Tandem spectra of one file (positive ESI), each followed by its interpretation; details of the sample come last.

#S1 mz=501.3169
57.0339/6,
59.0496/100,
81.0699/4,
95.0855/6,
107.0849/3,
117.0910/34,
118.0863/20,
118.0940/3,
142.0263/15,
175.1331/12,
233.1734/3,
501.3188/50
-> Tentative composition C30H45O6+. A better scan would help confirm this. Retention time: 4.0 min.
Peaks:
501.3188 C30H45O6+ (precursor)
175.1331 C9H19O3+
142.0263 C6H6O4+•
117.0910 C6H13O2+
95.0855 C7H11+
59.0496 C3H7O+
57.0339 C3H5O+

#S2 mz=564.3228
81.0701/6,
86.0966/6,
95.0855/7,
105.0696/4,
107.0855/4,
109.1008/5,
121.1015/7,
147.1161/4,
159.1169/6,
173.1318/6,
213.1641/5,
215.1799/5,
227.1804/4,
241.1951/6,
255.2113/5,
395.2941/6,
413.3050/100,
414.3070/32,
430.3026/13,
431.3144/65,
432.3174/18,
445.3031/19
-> C27H50NO9S+; most likely C27H46O9S as [M+NH4]+. No structure assigned. Retention time: 4.0 min.

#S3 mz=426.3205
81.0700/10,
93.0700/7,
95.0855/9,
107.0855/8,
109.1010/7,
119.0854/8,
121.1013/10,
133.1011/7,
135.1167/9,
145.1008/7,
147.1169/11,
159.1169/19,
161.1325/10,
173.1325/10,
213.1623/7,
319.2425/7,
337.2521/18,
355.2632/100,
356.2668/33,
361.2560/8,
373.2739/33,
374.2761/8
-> [M+NH4]+ of C24H40O5, probably Muricholic acid, CC(CCC(=O)O)C1CCC2C3C(O)C(O)C4CC(O)CCC4(C)C3CCC12C. Class: Steroids and steroid derivatives. Retention time: 3.9 min.
Peaks:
373.2739 C24H37O3+ loss of 2 H2O + NH3
355.2632 C24H35O2+ loss of H9NO3
337.2521 C24H33O+ loss of H11NO4
213.1623 C16H21+
173.1325 C13H17+
161.1325 C12H17+
159.1169 C12H15+
147.1169 C11H15+
145.1008 C11H13+
135.1167 C10H15+
133.1011 C10H13+
121.1013 C9H13+
119.0854 C9H11+
109.1010 C8H13+
107.0855 C8H11+
95.0855 C7H11+
93.0700 C7H9+
81.0700 C6H9+
Ranked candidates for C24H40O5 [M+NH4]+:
Muricholic acid, CC(CCC(=O)O)C1CCC2C3C(O)C(O)C4CC(O)CCC4(C)C3CCC12C, p=0.72
CC(CCC(=O)O)C1CCC2C3C(O)CC4CC(O)CCC4(C)C3C(O)CC12C, p=0.05
other, p=0.23

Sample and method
Source: Mus musculus
MS platform: Q Exactive
Study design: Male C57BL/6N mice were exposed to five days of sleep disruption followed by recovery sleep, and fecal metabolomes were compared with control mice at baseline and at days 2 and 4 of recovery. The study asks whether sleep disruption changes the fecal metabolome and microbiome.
Strain: C57BL/6N
Material: feces
Method: C18 UHPLC, Q Exactive, positive mode
Data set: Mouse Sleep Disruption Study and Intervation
Keywords: Sleep Disruption
